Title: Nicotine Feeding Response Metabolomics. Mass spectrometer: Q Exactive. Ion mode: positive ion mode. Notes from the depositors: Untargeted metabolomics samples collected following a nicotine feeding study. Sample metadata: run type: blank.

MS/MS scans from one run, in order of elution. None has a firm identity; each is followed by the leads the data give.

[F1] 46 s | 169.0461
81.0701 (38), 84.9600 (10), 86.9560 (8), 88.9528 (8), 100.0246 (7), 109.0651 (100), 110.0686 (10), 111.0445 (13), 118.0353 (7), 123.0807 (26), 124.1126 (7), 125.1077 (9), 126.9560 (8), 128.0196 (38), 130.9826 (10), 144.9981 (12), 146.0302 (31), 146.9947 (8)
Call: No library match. No confident formula.

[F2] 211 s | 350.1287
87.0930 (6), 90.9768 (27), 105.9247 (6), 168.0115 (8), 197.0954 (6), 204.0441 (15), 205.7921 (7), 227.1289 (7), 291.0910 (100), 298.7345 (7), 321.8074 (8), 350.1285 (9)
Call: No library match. No confident formula.

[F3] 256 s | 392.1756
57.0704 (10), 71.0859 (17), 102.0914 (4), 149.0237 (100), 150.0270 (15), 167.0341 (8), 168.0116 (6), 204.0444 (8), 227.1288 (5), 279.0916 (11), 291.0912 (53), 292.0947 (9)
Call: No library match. No confident formula. Low-mass fragments fit 71.0859 C5H11+, 57.0704 C4H9+.

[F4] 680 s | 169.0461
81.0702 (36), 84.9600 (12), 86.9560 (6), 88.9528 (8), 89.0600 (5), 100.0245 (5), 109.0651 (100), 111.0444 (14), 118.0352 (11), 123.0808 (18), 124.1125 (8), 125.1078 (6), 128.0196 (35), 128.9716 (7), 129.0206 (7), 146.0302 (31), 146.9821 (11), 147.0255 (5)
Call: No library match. No confident formula. Low-mass fragments fit 89.0600 C4H9O2+.
